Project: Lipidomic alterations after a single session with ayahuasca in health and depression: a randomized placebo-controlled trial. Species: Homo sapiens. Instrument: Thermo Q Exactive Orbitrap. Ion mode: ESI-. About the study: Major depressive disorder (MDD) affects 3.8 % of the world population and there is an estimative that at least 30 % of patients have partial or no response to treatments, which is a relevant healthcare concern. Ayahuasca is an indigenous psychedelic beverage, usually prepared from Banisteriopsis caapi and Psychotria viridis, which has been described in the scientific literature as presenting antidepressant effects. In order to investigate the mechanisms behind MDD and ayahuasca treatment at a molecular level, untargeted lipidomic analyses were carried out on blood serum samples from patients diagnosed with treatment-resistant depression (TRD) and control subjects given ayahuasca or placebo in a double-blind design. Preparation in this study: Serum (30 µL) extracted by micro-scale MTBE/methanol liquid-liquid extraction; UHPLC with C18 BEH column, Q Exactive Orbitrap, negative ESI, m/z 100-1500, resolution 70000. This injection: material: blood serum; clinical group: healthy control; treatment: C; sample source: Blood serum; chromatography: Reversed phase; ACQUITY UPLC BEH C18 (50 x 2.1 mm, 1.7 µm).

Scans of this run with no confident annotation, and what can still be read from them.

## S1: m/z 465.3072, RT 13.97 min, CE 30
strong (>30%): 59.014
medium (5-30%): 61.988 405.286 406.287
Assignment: Tentative formulas, best first: C24H41N4O5- (70% of fragment height). Neutral losses: C2H4O2 to 405.286. Small ions: 59.014 C2H3O2-.

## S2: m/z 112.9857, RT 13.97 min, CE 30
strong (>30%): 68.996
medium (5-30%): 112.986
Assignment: Likely Trifluoroacetic acid, O=C(O)C(F)(F)F (C2HF3O2, [M-H]-). This scan alone may not settle the call. Estimated probability 0.77.
Candidates for C2HF3O2 [M-H]-, with the chance of each: Trifluoroacetic acid, O=C(O)C(F)(F)F (0.77); something else (0.23)
Peak assignments: m/z 112.986 C2F3O2- precursor; m/z 68.996 CF3-

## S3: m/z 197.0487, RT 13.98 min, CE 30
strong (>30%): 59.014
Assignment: Tentative formulas, best first: C6H13O5S- (67% of fragment height); C8H10N2O2P- (67% of fragment height). The first would be C6H14O5S as [M-H]-. Small ions: 59.014 C2H3O2-.

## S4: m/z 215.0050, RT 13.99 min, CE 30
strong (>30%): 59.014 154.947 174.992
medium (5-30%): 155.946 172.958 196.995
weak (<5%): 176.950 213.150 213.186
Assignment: Neutral losses: H2O to 196.995.

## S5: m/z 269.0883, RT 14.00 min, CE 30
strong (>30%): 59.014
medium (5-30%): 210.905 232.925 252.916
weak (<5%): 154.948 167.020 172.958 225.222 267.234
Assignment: Tentative formulas, best first: C10H21O4S2- (41% of fragment height); C9H17O9- (33% of fragment height); C10H13N4O5- (31% of fragment height). Small ions: 59.014 C2H3O2-. The spectrum may be mixed.
